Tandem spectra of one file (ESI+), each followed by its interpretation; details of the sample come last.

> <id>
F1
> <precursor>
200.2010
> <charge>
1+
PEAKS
79.0549,0.6 <C6H7+>
81.0705,1.8 <C6H9+>
83.0861,1.3 <C6H11+>
85.1019,0.8 <C6H13+>
88.0762,13.9 <C4H10NO+>
89.0794,0.6
91.0548,0.6
93.0704,1.0 <C7H9+>
95.0861,1.6 <C7H11+>
97.1016,1.1 <C7H13+>
100.0761,1.0 <C5H10NO+>
102.0917,8.6 <C5H12NO+>
105.0703,0.7
107.0858,1.0 <C8H11+>
109.1015,0.9 <C8H13+>
116.1072,2.3 <C6H14NO+>
117.0701,0.7
119.0857,1.6
121.1014,0.7
130.1230,0.8 <C7H16NO+>
131.0856,2.0
133.1014,1.0
145.1012,3.1
159.1168,2.3
173.1326,1.0
200.2009,100.0 <C12H26NO+ precursor>
//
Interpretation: [M+H]+ of C12H25NO; probably Dodecanamide, CCCCCCCCCCCC(N)=O or a near isomer. RT 5.1 min.
Candidates for C12H25NO [M+H]+, with the chance of each: 73% Dodecanamide, CCCCCCCCCCCC(N)=O; 27% something else

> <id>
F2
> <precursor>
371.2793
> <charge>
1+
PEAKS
81.0705,35.6 <C6H9+>
83.0861,43.7 <C6H11+>
89.0603,14.2
93.0704,14.4 <C7H9+>
95.0860,37.9 <C7H11+>
97.1016,39.2 <C7H13+>
101.0601,19.6 <C5H9O2+>
105.0702,10.2 <C8H9+>
107.0707,18.3 <C4H11O3+>
107.0858,17.0 <C8H11+>
109.1015,29.7 <C8H13+>
111.0444,21.4 <C6H7O2+>
111.1171,17.6 <C8H15+>
119.0857,13.9 <C9H11+>
121.1014,19.3 <C9H13+>
123.1170,14.5 <C9H15+>
125.0962,11.5 <C8H13O+>
129.0548,15.5 <C6H9O3+>
133.1013,17.5
135.1169,14.1 <C10H15+>
147.1168,15.7 <C11H15+>
149.1324,9.6 <C11H17+>
161.1325,11.3 <C12H17+>
226.2164,17.1
245.2264,12.9 <C18H29+>
263.2367,11.6 <C18H31O+>
268.2633,100.0
269.2667,22.6
//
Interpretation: Tentative composition C21H39O5+. RT 5.1 min.

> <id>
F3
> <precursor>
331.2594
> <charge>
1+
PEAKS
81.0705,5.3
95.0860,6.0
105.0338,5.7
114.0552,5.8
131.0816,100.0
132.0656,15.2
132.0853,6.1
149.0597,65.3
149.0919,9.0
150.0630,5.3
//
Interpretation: By mass alone: 149.0919 C5H13N2O3+, 132.0656 C5H10NO3+, 131.0816 C5H11N2O2+, 114.0552 C5H8NO2+, 95.0860 C7H11+, 81.0705 C6H9+. RT 5.1 min.

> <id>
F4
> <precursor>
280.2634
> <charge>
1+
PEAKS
79.0548,13.6 <C6H7+>
81.0705,91.0 <C6H9+>
83.0861,52.2 <C6H11+>
91.0547,13.5 <C7H7+>
93.0703,25.2 <C7H9+>
95.0860,100.0 <C7H11+>
97.1016,41.4 <C7H13+>
100.0761,15.0 <C5H10NO+>
105.0702,14.8 <C8H9+>
107.0858,25.0 <C8H11+>
109.1015,65.1 <C8H13+>
114.0916,14.6 <C6H12NO+>
119.0857,24.6 <C9H11+>
121.1013,31.2 <C9H13+>
123.1169,35.4 <C9H15+>
133.1012,34.7
135.1169,23.2 <C10H15+>
137.1325,15.4 <C10H17+>
147.1167,27.0 <C11H15+>
149.1324,17.9 <C11H17+>
161.1324,23.0
163.1480,14.2 <C12H19+>
175.1480,16.1
245.2262,57.8 <C18H29+>
246.2297,14.2
263.2365,56.4 <C18H31O+>
264.2399,14.3
280.2631,42.0 <C18H34NO+ precursor>
//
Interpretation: Likely the lipid FA 18:2 amide (C18H33NO, [M+H]+). RT 5.2 min.

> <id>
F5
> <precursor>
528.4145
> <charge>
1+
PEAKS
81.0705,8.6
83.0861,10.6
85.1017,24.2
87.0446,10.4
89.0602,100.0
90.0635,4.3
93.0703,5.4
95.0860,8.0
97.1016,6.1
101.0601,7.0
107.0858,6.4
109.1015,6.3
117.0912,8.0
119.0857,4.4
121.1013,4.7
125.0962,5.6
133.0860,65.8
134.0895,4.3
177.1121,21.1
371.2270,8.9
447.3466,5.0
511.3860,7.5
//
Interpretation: By mass alone: 117.0912 C6H13O2+, 109.1015 C8H13+, 107.0858 C8H11+, 101.0601 C5H9O2+, 97.1016 C7H13+, 95.0860 C7H11+, 93.0703 C7H9+, 89.0602 C4H9O2+, 87.0446 C4H7O2+, 85.1017 C6H13+, 83.0861 C6H11+, 81.0705 C6H9+. RT 5.2 min.

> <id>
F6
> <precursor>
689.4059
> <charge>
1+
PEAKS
81.0705,14.5 <C6H9+>
83.0497,13.8 <C5H7O+>
83.0861,63.2 <C6H11+>
87.0446,18.8 <C4H7O2+>
89.0602,63.4 <C4H9O2+>
95.0859,13.9 <C7H11+>
101.0601,60.3 <C5H9O2+>
107.0859,13.6 <C8H11+>
109.1016,12.6 <C8H13+>
111.0444,100.0 <C6H7O2+>
115.0756,33.3 <C6H11O2+>
125.0962,14.2 <C8H13O+>
129.0547,97.0 <C6H9O3+>
131.1068,24.5 <C7H15O2+>
133.0860,37.1
141.0910,15.2 <C8H13O2+>
147.0652,60.1 <C6H11O4+>
211.1326,51.6 <C12H19O3+>
215.1275,48.8 <C11H19O4+>
227.1268,12.6
227.2003,33.6 <C14H27O2+>
229.1432,53.9 <C12H21O4+>
315.2165,18.2 <C17H31O5+>
341.2660,30.9
443.2638,42.7 <C23H39O8+>
444.2671,13.6
447.3470,10.8 <C28H47O4+>
671.4003,20.1 <C35H59O12+>
//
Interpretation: C35H61O13+; most likely C35H60O13 as [M+H]+. No structure assigned. RT 5.2 min.

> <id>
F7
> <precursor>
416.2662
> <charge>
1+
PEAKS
85.1017,15.5 <C6H13+>
89.0602,100.0 <C4H9O2+>
90.0634,4.6
107.0706,5.6 <C4H11O3+>
117.0912,4.4 <C6H13O2+>
133.0860,34.3
151.0965,92.5 <C6H15O4+>
152.0998,6.8
319.2841,76.0 <C18H39O4+>
320.2873,20.3
//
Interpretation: [M+NH4]+ of C18H38O7S; probably 2-[2-(2-dodecoxyethoxy)ethoxy]ethyl hydrogen sulfate, CCCCCCCCCCCCOCCOCCOCCOS(=O)(=O)O or a near isomer. RT 5.2 min.
Candidates for C18H38O7S [M+NH4]+, with the chance of each: 70% 2-[2-(2-dodecoxyethoxy)ethoxy]ethyl hydrogen sulfate, CCCCCCCCCCCCOCCOCCOCCOS(=O)(=O)O; 30% something else

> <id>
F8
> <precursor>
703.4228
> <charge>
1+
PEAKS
83.0861,20.6 <C6H11+>
85.1017,8.4 <C6H13+>
87.0446,13.9 <C4H7O2+>
89.0602,42.0 <C4H9O2+>
97.0652,8.4 <C6H9O+>
101.0601,14.9 <C5H9O2+>
111.0443,25.1 <C6H7O2+>
115.0756,100.0 <C6H11O2+>
116.0789,6.8
117.0911,6.0 <C6H13O2+>
129.0547,24.0 <C6H9O3+>
133.0859,26.0
141.0909,5.4 <C8H13O2+>
147.0651,14.6 <C6H11O4+>
177.1120,8.4 <C8H17O4+>
211.1327,21.8 <C12H19O3+>
227.1273,4.0 <C12H19O4+>
229.1432,27.5 <C12H21O4+>
457.2791,4.8 <C24H41O8+>
//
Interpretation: Tentative composition C36H63O13+. This ion alone may not settle the call. RT 5.2 min.

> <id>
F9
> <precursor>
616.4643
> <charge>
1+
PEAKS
83.0861,4.1 <C6H11+>
85.1017,17.1 <C6H13+>
87.0446,11.0 <C4H7O2+>
89.0602,100.0 <C4H9O2+>
90.0636,4.6
117.0913,7.2 <C6H13O2+>
133.0860,58.7
177.1121,18.8 <C8H17O4+>
201.1120,4.9 <C10H17O4+>
459.2791,4.1 <C20H43O11+>
//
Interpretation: Tentatively CCCCCCCCCCOCCOCCOCCOCCOCCOCCOCCOCCOCCOCCO or a related isomer (C30H62O11, [M+NH4]+). RT 5.2 min.
Candidates for C30H62O11 [M+NH4]+, with the chance of each: 58% CCCCCCCCCCOCCOCCOCCOCCOCCOCCOCCOCCOCCOCCO; 42% something else

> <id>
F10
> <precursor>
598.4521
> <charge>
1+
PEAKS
81.0704,11.0 <C6H9+>
87.0446,4.2 <C4H7O2+>
89.0602,14.0 <C4H9O2+>
97.0652,5.2 <C6H9O+>
99.0809,37.5 <C6H11O+>
101.0965,12.3 <C6H13O+>
115.0756,31.3 <C6H11O2+>
117.0912,16.9 <C6H13O2+>
133.0860,8.6
157.1223,100.0 <C9H17O2+>
158.1256,11.1
175.1328,7.4 <C9H19O3+>
215.1640,12.3 <C12H23O3+>
//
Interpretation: C30H64NO10+; most likely C30H60O10 as [M+NH4]+. No structure assigned. RT 5.2 min.
Candidates for C30H60O10 [M+NH4]+, with the chance of each: 16% C=CCOCC(C)OCC(C)OCC(C)OCC(C)OCC(C)OCC(C)OCC(C)OCC(C)OCC(C)O (in silico); 4% C=CCOC(C)COC(C)COC(C)COC(C)COC(C)COC(C)COC(C)COC(C)COC(C)CO (in silico); 3% 1,5,9,13,17,21,25,29,33,37-decaoxacyclotetracontane, C1COCCCOCCCOCCCOCCCOCCCOCCCOCCCOCCCOCCCOC1; 77% something else

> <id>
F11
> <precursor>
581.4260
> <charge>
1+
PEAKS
81.0704,16.1 <C6H9+>
89.0602,8.3 <C4H9O2+>
97.0652,10.2 <C6H9O+>
99.0808,48.4 <C6H11O+>
101.0965,12.5 <C6H13O+>
115.0756,45.5 <C6H11O2+>
117.0912,19.0 <C6H13O2+>
133.0860,6.0
157.1223,100.0 <C9H17O2+>
158.1256,10.9
175.1329,6.0 <C9H19O3+>
215.1637,4.4 <C12H23O3+>
227.2001,5.9 <C14H27O2+>
//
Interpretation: C30H61O10+; most likely C30H60O10 as [M+H]+. No structure assigned. RT 5.2 min.
Candidates for C30H60O10 [M+H]+, with the chance of each: 6% C=CCOCC(C)OCC(C)OCC(C)OCC(C)OCC(C)OCC(C)OCC(C)OCC(C)OCC(C)O (in silico); 5% 1,5,9,13,17,21,25,29,33,37-decaoxacyclotetracontane, C1COCCCOCCCOCCCOCCCOCCCOCCCOCCCOCCCOCCCOC1; 89% something else

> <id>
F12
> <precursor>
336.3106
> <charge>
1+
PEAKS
81.0705,7.5 <C6H9+>
83.0861,4.4 <C6H11+>
85.1017,16.8 <C6H13+>
89.0602,100.0
90.0635,5.6
95.0860,7.4 <C7H11+>
97.1016,4.2 <C7H13+>
107.0705,5.8 <C4H11O3+>
109.1015,5.1 <C8H13+>
133.0860,27.4
151.0964,64.3 <C6H15O4+>
152.0997,5.0
319.2841,20.3 <C18H39O4+>
320.2878,5.8
//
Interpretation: [M+NH4]+ of C18H38O4; probably Triethylene Glycol Monododecyl Ether, CCCCCCCCCCCCOCCOCCOCCO or a near isomer. RT 5.2 min.
Candidates for C18H38O4 [M+NH4]+, with the chance of each: 71% Triethylene Glycol Monododecyl Ether, CCCCCCCCCCCCOCCOCCOCCO; 6% 2-[2-[2-(10-methylundecoxy)ethoxy]ethoxy]ethanol, CC(C)CCCCCCCCCOCCOCCOCCO; 5% 2-[2-[2-(3-methylundecoxy)ethoxy]ethoxy]ethanol, CCCCCCCCC(C)CCOCCOCCOCCO; 4% 2-[2-[2-(9-methylundecoxy)ethoxy]ethoxy]ethanol, CCC(C)CCCCCCCCOCCOCCOCCO; 3% 2-[2-[2-(5-methylundecoxy)ethoxy]ethoxy]ethanol, CCCCCCC(C)CCCCOCCOCCOCCO; 11% something else

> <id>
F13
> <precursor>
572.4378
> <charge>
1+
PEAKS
83.0861,4.4 <C6H11+>
85.1017,19.3 <C6H13+>
87.0446,10.6 <C4H7O2+>
89.0602,100.0 <C4H9O2+>
90.0635,5.0
117.0912,6.8 <C6H13O2+>
121.0650,4.4 <C8H9O+>
133.0860,60.2
177.1121,18.8 <C8H17O4+>
227.1275,4.1 <C12H19O4+>
229.2160,4.1 <C14H29O2+>
415.2534,5.8 <C18H39O10+>
555.4124,4.8 <C28H59O10+>
//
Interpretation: Tentatively CCCCCCCCCCOCCOCCOCCOCCOCCOCCOCCOCCOCCO or a related isomer (C28H58O10, [M+NH4]+). Likely class: Organooxygen compounds. RT 5.2 min.
Candidates for C28H58O10 [M+NH4]+, with the chance of each: 50% CCCCCCCCCCOCCOCCOCCOCCOCCOCCOCCOCCOCCO; 4% CC(C)CCCCCCCOCCOCCOCCOCCOCCOCCOCCOCCOCCO; 46% something else

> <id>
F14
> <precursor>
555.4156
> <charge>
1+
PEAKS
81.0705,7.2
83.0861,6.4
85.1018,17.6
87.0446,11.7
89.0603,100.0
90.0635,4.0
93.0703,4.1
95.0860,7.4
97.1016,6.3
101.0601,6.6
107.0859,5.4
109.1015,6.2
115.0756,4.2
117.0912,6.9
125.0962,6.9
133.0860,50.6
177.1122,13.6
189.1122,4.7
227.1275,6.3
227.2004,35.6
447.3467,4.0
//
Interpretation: By mass alone: 117.0912 C6H13O2+, 109.1015 C8H13+, 107.0859 C8H11+, 101.0601 C5H9O2+, 97.1016 C7H13+, 95.0860 C7H11+, 89.0603 C4H9O2+, 87.0446 C4H7O2+, 85.1018 C6H13+, 83.0861 C6H11+, 81.0705 C6H9+. RT 5.2 min.

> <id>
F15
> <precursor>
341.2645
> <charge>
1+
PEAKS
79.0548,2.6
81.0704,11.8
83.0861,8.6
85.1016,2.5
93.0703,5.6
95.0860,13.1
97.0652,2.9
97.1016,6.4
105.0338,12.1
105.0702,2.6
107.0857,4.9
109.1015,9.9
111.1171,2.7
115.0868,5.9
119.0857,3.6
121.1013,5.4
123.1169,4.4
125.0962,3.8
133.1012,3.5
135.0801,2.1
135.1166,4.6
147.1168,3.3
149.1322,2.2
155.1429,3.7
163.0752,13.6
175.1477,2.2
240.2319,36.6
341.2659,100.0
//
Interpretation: By mass alone: 135.1166 C10H15+, 123.1169 C9H15+, 121.1013 C9H13+, 119.0857 C9H11+, 115.0868 C5H11N2O+, 111.1171 C8H15+, 109.1015 C8H13+, 107.0857 C8H11+, 105.0702 C8H9+, 97.1016 C7H13+, 97.0652 C6H9O+, 95.0860 C7H11+, 93.0703 C7H9+, 85.1016 C6H13+, 83.0861 C6H11+, 81.0704 C6H9+, 79.0548 C6H7+. Candidate ion formulas, none certain: C16H33N6O2+, score 0.37. RT 5.2 min.

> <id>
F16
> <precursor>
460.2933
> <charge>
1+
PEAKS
85.1017,15.1 <C6H13+>
89.0602,100.0 <C4H9O2+>
90.0635,4.6
107.0706,6.0 <C4H11O3+>
133.0860,42.6
151.0964,5.5 <C6H15O4+>
177.1120,11.6 <C8H17O4+>
195.1226,41.2 <C8H19O5+>
196.1261,4.1
257.2469,4.5 <C16H33O2+>
363.3101,94.2 <C20H43O5+>
364.3134,26.3
//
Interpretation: [M+NH4]+ of C20H42O8S; probably CCCCCCCCCCCCOCCOCCOCCOCCOS(=O)(=O)O or a near isomer. RT 5.2 min.
Candidates for C20H42O8S [M+NH4]+, with the chance of each: 75% CCCCCCCCCCCCOCCOCCOCCOCCOS(=O)(=O)O; 25% something else

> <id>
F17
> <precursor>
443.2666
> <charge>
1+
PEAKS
85.1017,15.5 <C6H13+>
89.0602,100.0 <C4H9O2+>
90.0635,4.7
107.0706,6.2 <C4H11O3+>
133.0860,41.4
151.0965,6.1 <C6H15O4+>
177.1120,9.8 <C8H17O4+>
195.1227,36.5 <C8H19O5+>
363.3101,32.9 <C20H43O5+>
364.3134,9.2
//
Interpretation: [M+H]+ of C20H42O8S; probably CCCCCCCCCCCCOCCOCCOCCOCCOS(=O)(=O)O or a near isomer. RT 5.2 min.
Candidates for C20H42O8S [M+H]+, with the chance of each: 73% CCCCCCCCCCCCOCCOCCOCCOCCOS(=O)(=O)O; 27% something else

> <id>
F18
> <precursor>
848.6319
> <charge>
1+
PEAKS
87.0446,7.6 <C4H7O2+>
89.0602,9.0 <C4H9O2+ from *COC(C)CO>
99.0809,7.3 <C6H11O+>
101.0965,5.3 <C6H13O+>
115.0756,19.7 <C6H11O2+>
117.0912,100.0 <C6H13O2+>
118.0945,6.4
133.0860,5.6
175.1329,39.2 <C9H19O3+>
233.1746,13.6 <C12H25O4+>
385.2922,15.1
447.3464,6.1 <C28H47O4+>
//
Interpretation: [M+NH4]+ of C42H86O15, probably CC(O)COC(C)COC(C)COC(C)COC(C)COC(C)COC(C)COC(C)COC(C)COC(C)COC(C)COC(C)COC(C)COC(C)CO. RT 5.2 min.
Candidates for C42H86O15 [M+NH4]+, with the chance of each: 76% CC(O)COC(C)COC(C)COC(C)COC(C)COC(C)COC(C)COC(C)COC(C)COC(C)COC(C)COC(C)COC(C)COC(C)CO; 24% something else

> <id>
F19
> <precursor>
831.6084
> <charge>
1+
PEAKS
81.0705,5.0 <C6H9+>
83.0861,4.2 <C6H11+>
87.0446,9.9 <C4H7O2+>
89.0602,19.6 <C4H9O2+>
97.0652,4.5 <C6H9O+>
99.0808,8.7 <C6H11O+>
101.0601,4.4 <C5H9O2+>
101.0965,5.9 <C6H13O+>
115.0757,27.7 <C6H11O2+>
117.0913,100.0 <C6H13O2+>
118.0945,5.7
133.0860,11.5
157.1223,7.8 <C9H17O2+>
175.1329,29.7 <C9H19O3+>
233.1745,8.8 <C12H25O4+>
447.3467,8.0 <C28H47O4+>
//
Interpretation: Tentatively CC(O)COC(C)COC(C)COC(C)COC(C)COC(C)COC(C)COC(C)COC(C)COC(C)COC(C)COC(C)COC(C)COC(C)CO (C42H86O15, [M+H]+). A better scan would help confirm this. RT 5.3 min.
Candidates for C42H86O15 [M+H]+, with the chance of each: 68% CC(O)COC(C)COC(C)COC(C)COC(C)COC(C)COC(C)COC(C)COC(C)COC(C)COC(C)COC(C)COC(C)COC(C)CO; 3% OCCCOCCCOCCCOCCCOCCCOCCCOCCCOCCCOCCCOCCCOCCCOCCCOCCCOCCCO; 29% something else

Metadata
Species: Homo sapiens
Mass spectrometer: Q Exactive
Study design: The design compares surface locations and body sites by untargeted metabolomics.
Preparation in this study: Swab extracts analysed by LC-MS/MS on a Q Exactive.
Run details: area: right; material: skin swab
Title: MS Human habitat Group 3
